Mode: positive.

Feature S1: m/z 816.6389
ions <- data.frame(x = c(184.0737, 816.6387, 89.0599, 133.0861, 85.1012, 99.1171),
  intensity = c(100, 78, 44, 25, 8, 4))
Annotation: Low-mass fragments fit 133.0861 C6H13O3+, 89.0599 C4H9O2+, 85.1012 C6H13+. Eluted at 1057 s.

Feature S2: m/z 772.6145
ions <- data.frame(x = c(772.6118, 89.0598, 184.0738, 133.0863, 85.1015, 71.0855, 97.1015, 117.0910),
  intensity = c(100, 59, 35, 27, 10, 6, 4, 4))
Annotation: Low-mass fragments fit 133.0863 C6H13O3+, 117.0910 C6H13O2+, 97.1015 C7H13+, 89.0598 C4H9O2+, 85.1015 C6H13+, 71.0855 C5H11+. Eluted at 1059 s.

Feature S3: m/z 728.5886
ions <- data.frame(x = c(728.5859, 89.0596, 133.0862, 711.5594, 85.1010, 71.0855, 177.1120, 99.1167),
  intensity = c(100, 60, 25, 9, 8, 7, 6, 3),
  ion = c("C38H82NO11+ (precursor)", NA, NA, "C38H79O11+ (NH3 lost)", "C6H13+", "C5H11+", NA, "C7H15+"))
Annotation: [M+NH4]+ of C38H78O11; a weak lead is CCCCCCCCCCCCCCCCCCOCCOCCOCCOCCOCCOCCOCCOCCOCCOCCO or something close to it. Class: Organooxygen compounds. Confidence 0.54. Eluted at 1061 s.
Ranked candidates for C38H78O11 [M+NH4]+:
  CCCCCCCCCCCCCCCCCCOCCOCCOCCOCCOCCOCCOCCOCCOCCOCCO (54%)
  none of these (46%)

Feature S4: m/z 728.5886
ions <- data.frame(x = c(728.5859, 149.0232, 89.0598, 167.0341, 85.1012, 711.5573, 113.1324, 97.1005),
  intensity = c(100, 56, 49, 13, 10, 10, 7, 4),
  ion = c("C38H82NO11+ (precursor)", "C8H5O3+", NA, "C8H7O4+", "C6H13+", NA, "C8H17+", "C7H13+"))
Annotation: Likely formula C38H78O11 ([M+NH4]+, ion C38H82NO11+). Confidence 0.72. Eluted at 1064 s.
Ranked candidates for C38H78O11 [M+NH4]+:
  CCCCCCCCCCCCCCCCCCOCCOCCOCCOCCOCCOCCOCCOCCOCCOCCO (42%)
  none of these (58%)

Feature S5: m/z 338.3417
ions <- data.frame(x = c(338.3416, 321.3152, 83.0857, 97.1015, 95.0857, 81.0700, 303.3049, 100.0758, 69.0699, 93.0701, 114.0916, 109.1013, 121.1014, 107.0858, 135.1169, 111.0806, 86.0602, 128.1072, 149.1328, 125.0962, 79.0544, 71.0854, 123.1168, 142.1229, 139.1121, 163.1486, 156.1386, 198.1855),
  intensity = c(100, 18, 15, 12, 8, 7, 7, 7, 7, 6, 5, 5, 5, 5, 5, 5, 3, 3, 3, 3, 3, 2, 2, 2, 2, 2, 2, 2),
  ion = c("C22H44NO+ (precursor)", "C22H41O+ (NH3 lost)", "C6H11+", "C7H13+", "C7H11+", "C6H9+", "C22H39+ (H2O + NH3 lost)", "C5H10NO+", "C5H9+", "C7H9+", "C6H12NO+", "C8H13+", "C9H13+", "C8H11+", "C10H15+", "C7H11O+", "C4H8NO+", "C7H14NO+", "C11H17+", "C8H13O+", "C6H7+", "C5H11+", "C9H15+", "C8H16NO+", "C9H15O+", "C12H19+", "C9H18NO+", "C12H24NO+"))
Annotation: Likely formula C22H43NO ([M+H]+, ion C22H44NO+). Class: Fatty Acyls. Confidence 0.96. Eluted at 1073 s.

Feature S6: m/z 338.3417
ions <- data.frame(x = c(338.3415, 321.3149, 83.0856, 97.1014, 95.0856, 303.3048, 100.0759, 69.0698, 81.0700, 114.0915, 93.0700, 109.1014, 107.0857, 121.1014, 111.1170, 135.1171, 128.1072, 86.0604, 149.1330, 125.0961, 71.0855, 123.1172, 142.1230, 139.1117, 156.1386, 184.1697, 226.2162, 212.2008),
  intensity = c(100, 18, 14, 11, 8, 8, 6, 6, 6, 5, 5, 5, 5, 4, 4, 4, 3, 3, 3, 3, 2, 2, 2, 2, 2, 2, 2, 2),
  ion = c("C22H44NO+ (precursor)", "C22H41O+ (NH3 lost)", "C6H11+", "C7H13+", "C7H11+", "C22H39+ (H2O + NH3 lost)", "C5H10NO+", "C5H9+", "C6H9+", "C6H12NO+", "C7H9+", "C8H13+", "C8H11+", "C9H13+", "C8H15+", "C10H15+", "C7H14NO+", "C4H8NO+", "C11H17+", "C8H13O+", "C5H11+", "C9H15+", "C8H16NO+", "C9H15O+", "C9H18NO+", "C11H22NO+", "C14H28NO+", "C13H26NO+"))
Annotation: Likely formula C22H43NO ([M+H]+, ion C22H44NO+). Class: Fatty Acyls. Confidence 0.95. Eluted at 1074 s.

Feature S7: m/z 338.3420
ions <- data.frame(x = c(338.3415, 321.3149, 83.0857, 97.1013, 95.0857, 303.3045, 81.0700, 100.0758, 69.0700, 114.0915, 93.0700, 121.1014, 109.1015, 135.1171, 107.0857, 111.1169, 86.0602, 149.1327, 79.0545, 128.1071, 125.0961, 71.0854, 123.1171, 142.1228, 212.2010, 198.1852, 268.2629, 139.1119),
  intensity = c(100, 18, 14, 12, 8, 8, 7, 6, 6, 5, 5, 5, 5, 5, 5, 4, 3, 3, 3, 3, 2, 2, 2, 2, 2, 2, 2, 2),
  ion = c("C22H44NO+ (precursor)", "C22H41O+ (NH3 lost)", "C6H11+", "C7H13+", "C7H11+", "C22H39+ (H2O + NH3 lost)", "C6H9+", "C5H10NO+", "C5H9+", "C6H12NO+", "C7H9+", "C9H13+", "C8H13+", "C10H15+", "C8H11+", "C8H15+", "C4H8NO+", "C11H17+", "C6H7+", "C7H14NO+", "C8H13O+", "C5H11+", "C9H15+", "C8H16NO+", "C13H26NO+", "C12H24NO+", "C17H34NO+ (C5H10 lost)", "C9H15O+"))
Annotation: Likely formula C22H43NO ([M+H]+, ion C22H44NO+). Class: Fatty Acyls. Confidence 0.96. Eluted at 1076 s.

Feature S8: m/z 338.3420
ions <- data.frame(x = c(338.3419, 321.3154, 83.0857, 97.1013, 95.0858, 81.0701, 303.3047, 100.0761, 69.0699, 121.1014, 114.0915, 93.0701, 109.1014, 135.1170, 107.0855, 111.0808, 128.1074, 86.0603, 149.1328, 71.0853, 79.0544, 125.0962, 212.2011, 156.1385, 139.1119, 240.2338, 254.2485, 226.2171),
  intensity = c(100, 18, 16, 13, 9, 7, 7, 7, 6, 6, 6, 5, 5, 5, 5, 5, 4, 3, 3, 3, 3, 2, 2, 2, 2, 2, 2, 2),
  ion = c("C22H44NO+ (precursor)", "C22H41O+ (NH3 lost)", "C6H11+", "C7H13+", "C7H11+", "C6H9+", "C22H39+ (H2O + NH3 lost)", "C5H10NO+", "C5H9+", "C9H13+", "C6H12NO+", "C7H9+", "C8H13+", "C10H15+", "C8H11+", "C7H11O+", "C7H14NO+", "C4H8NO+", "C11H17+", "C5H11+", "C6H7+", "C8H13O+", "C13H26NO+", "C9H18NO+", "C9H15O+", NA, "C16H32NO+ (C6H12 lost)", "C14H28NO+"))
Annotation: Likely formula C22H43NO ([M+H]+, ion C22H44NO+). Class: Fatty Acyls. Confidence 0.94. Eluted at 1088 s.

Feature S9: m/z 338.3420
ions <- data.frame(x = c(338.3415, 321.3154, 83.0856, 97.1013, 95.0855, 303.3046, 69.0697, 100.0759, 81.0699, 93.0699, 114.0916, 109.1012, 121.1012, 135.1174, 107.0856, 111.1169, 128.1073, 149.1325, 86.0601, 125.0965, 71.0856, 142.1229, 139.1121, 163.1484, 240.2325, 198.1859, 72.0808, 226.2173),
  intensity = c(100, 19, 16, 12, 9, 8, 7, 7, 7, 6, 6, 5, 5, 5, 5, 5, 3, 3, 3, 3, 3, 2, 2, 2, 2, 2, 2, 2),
  ion = c("C22H44NO+ (precursor)", "C22H41O+ (NH3 lost)", "C6H11+", "C7H13+", "C7H11+", "C22H39+ (H2O + NH3 lost)", "C5H9+", "C5H10NO+", "C6H9+", "C7H9+", "C6H12NO+", "C8H13+", "C9H13+", "C10H15+", "C8H11+", "C8H15+", "C7H14NO+", "C11H17+", "C4H8NO+", "C8H13O+", "C5H11+", "C8H16NO+", "C9H15O+", "C12H19+", "C15H30NO+ (C7H14 lost)", "C12H24NO+", "C4H10N+", "C14H28NO+"))
Annotation: Likely formula C22H43NO ([M+H]+, ion C22H44NO+). Class: Fatty Acyls. Confidence 0.95. Eluted at 1090 s.

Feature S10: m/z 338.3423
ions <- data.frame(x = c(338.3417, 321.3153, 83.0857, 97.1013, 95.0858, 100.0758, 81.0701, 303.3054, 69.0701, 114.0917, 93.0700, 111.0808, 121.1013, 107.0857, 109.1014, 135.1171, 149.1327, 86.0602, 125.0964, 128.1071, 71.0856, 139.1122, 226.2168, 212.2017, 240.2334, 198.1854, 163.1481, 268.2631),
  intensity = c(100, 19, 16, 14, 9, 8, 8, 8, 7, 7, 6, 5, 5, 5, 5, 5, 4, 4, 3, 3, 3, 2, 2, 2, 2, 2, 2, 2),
  ion = c("C22H44NO+ (precursor)", "C22H41O+ (NH3 lost)", "C6H11+", "C7H13+", "C7H11+", "C5H10NO+", "C6H9+", "C22H39+ (H2O + NH3 lost)", "C5H9+", "C6H12NO+", "C7H9+", "C7H11O+", "C9H13+", "C8H11+", "C8H13+", "C10H15+", "C11H17+", "C4H8NO+", "C8H13O+", "C7H14NO+", "C5H11+", "C9H15O+", "C14H28NO+", "C13H26NO+", "C15H30NO+ (C7H14 lost)", "C12H24NO+", "C12H19+", "C17H34NO+ (C5H10 lost)"))
Annotation: Likely formula C22H43NO ([M+H]+, ion C22H44NO+). Class: Fatty Acyls. Confidence 0.94. Eluted at 1091 s.

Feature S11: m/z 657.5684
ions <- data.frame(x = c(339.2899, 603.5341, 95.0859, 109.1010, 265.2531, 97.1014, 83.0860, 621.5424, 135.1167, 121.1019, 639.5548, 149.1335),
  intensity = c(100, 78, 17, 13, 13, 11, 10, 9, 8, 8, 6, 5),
  ion = c("C21H39O3+", "C39H71O4+ (3 H2O lost)", "C7H11+", "C8H13+", "C18H33O+", "C7H13+", "C6H11+", NA, "C10H15+", "C9H13+", "C39H75O6+ (H2O lost)", "C11H17+"))
Annotation: Ion formula probably C39H77O7+. Eluted at 1130 s.

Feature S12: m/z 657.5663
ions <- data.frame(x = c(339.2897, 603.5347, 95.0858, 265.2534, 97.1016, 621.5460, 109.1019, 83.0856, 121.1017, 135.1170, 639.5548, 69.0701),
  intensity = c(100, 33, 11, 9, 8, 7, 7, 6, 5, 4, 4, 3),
  ion = c("C21H39O3+", "C39H71O4+ (3 H2O lost)", "C7H11+", "C18H33O+", "C7H13+", "C39H73O5+ (2 H2O lost)", "C8H13+", "C6H11+", "C9H13+", "C10H15+", NA, NA))
Annotation: Ion formula probably C39H77O7+. Eluted at 1132 s.

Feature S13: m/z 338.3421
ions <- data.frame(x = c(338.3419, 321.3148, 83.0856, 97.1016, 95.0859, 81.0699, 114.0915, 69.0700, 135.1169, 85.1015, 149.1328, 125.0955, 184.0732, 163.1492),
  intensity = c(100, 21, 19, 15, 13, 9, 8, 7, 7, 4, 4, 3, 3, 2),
  ion = c("C22H44NO+ (precursor)", "C22H41O+ (NH3 lost)", "C6H11+", "C7H13+", "C7H11+", "C6H9+", "C6H12NO+", "C5H9+", "C10H15+", "C6H13+", "C11H17+", "C8H13O+", NA, "C12H19+"))
Annotation: Tentatively the lipid FA 22:1 amide (C22H43NO, [M+H]+). Confidence 0.54. Eluted at 1134 s.

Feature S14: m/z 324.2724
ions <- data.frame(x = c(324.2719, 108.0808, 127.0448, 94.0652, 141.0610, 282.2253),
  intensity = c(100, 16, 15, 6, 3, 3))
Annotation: Neutral losses: C3H6 to 282.2253. Candidate ion formulas, none certain: C20H38NS+ (score 0.70, explains 100%). Assuming C20H38NS+: peaks explained: 282.2253 C17H32NS+, 108.0808 C7H10N+, 94.0652 C6H8N+. Eluted at 1136 s.

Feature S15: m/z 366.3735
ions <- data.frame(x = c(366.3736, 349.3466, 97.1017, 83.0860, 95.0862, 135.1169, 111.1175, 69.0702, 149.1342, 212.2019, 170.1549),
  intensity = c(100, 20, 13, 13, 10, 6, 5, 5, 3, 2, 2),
  ion = c("C24H48NO+ (precursor)", "C24H45O+ (NH3 lost)", "C7H13+", "C6H11+", "C7H11+", "C10H15+", "C8H15+", "C5H9+", NA, "C13H26NO+", "C10H20NO+"))
Annotation: Tentatively the lipid FA 24:1 amide (C24H47NO, [M+H]+). Confidence 0.53. Eluted at 1139 s.

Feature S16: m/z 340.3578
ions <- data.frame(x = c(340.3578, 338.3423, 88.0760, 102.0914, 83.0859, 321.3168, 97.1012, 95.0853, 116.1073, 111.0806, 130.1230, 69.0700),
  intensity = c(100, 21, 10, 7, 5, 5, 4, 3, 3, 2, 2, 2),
  ion = c("C22H46NO+ (precursor)", NA, "C4H10NO+", "C5H12NO+", "C6H11+", NA, "C7H13+", "C7H11+", "C6H14NO+", "C7H11O+", "C7H16NO+", "C5H9+"))
Annotation: The ion is C22H46NO+. Class: Fatty Acyls. Confidence 1.00. Eluted at 1141 s.

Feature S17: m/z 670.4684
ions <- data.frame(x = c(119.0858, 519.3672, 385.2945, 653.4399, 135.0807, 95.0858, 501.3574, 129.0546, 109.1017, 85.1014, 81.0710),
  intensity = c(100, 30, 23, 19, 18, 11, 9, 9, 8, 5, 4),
  ion = c("C9H11+", "C31H51O6+", "C22H41O5+", "C40H61O7+ (NH3 lost)", "C9H11O+", "C7H11+", "C31H49O5+", "C6H9O3+", "C8H13+", "C6H13+", NA))
Annotation: Ion formula probably C40H64NO7+. Confidence 0.70. Eluted at 1145 s.
Ranked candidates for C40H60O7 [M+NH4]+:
  CCCCCCCCCCCCCCCC(=O)OCC(O)C1OC(c2ccc(C)c(C)c2)OC2COC(c3ccc(C)c(C)c3)OC21 (in silico) (11%)
  CCCCCCCCCCCCCCCC(=O)OC(CO)C1OC(c2ccc(C)c(C)c2)OC2COC(c3ccc(C)c(C)c3)OC21 (in silico) (3%)
  none of these (86%)

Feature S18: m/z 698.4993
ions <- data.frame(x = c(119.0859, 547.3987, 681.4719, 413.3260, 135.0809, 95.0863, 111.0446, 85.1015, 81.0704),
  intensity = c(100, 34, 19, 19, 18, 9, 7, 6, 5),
  ion = c("C9H11+", "C33H55O6+", "C42H65O7+ (NH3 lost)", "C24H45O5+", "C9H11O+", "C7H11+", "C6H7O2+", "C6H13+", "C6H9+"))
Annotation: Ion formula probably C42H68NO7+. Confidence 0.64. Eluted at 1191 s.
Ranked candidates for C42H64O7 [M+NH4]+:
  CCCCCCCCCCCCCCCCCC(=O)OCC(O)C1OC(c2ccc(C)c(C)c2)OC2COC(c3ccc(C)c(C)c3)OC21 (33%)
  none of these (67%)

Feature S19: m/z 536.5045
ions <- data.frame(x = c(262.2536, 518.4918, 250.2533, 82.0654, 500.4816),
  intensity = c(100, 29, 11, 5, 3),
  ion = c("C18H32N+", "C34H64NO2+ (H2O lost)", "C17H32N+", "C5H8N+", NA))
Annotation: Likely formula C34H65NO3 ([M+H]+, ion C34H66NO3+). Class: Sphingolipids. Confidence 0.85. Eluted at 1200 s.

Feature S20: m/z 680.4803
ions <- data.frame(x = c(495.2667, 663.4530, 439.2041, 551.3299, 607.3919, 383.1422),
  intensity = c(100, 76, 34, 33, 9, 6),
  ion = c("C30H40O4P+", "C42H64O4P+ (NH3 lost)", "C26H32O4P+", "C34H48O4P+", "C38H56O4P+ (C4H11N lost)", "C22H24O4P+"))
Annotation: [M+NH4]+ of C42H63O4P, probably Tris(2,4-di-tert-butylphenyl)phosphate, CC(C)(C)c1ccc(OP(=O)(Oc2ccc(C(C)(C)C)cc2C(C)(C)C)Oc2ccc(C(C)(C)C)cc2C(C)(C)C)c(C(C)(C)C)c1. Class: Organic phosphoric acids and derivatives. Confidence 0.83. Eluted at 1329 s.
Ranked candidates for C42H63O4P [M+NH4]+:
  Tris(2,4-di-tert-butylphenyl)phosphate, CC(C)(C)c1ccc(OP(=O)(Oc2ccc(C(C)(C)C)cc2C(C)(C)C)Oc2ccc(C(C)(C)C)cc2C(C)(C)C)c(C(C)(C)C)c1 (83%)
  none of these (17%)

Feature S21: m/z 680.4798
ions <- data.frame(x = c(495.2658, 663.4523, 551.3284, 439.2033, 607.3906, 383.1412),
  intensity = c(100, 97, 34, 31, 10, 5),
  ion = c("C30H40O4P+", "C42H64O4P+ (NH3 lost)", "C34H48O4P+", "C26H32O4P+", "C38H56O4P+ (C4H11N lost)", "C22H24O4P+"))
Annotation: [M+NH4]+ of C42H63O4P, probably Tris(2,4-di-tert-butylphenyl)phosphate, CC(C)(C)c1ccc(OP(=O)(Oc2ccc(C(C)(C)C)cc2C(C)(C)C)Oc2ccc(C(C)(C)C)cc2C(C)(C)C)c(C(C)(C)C)c1. Class: Organic phosphoric acids and derivatives. Confidence 0.74. Eluted at 1332 s.
Ranked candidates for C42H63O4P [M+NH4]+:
  Tris(2,4-di-tert-butylphenyl)phosphate, CC(C)(C)c1ccc(OP(=O)(Oc2ccc(C(C)(C)C)cc2C(C)(C)C)Oc2ccc(C(C)(C)C)cc2C(C)(C)C)c(C(C)(C)C)c1 (74%)
  none of these (26%)

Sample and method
Sample origin: Mus musculus
MS platform: impact II
Preparation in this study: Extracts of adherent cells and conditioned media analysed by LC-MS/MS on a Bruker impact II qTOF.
Dose: MOI 200
Strain: RAW264.7
Time: 24 h post exposure
Treatment: exposed to B. thailandensis
Material: conditioned medium
Title: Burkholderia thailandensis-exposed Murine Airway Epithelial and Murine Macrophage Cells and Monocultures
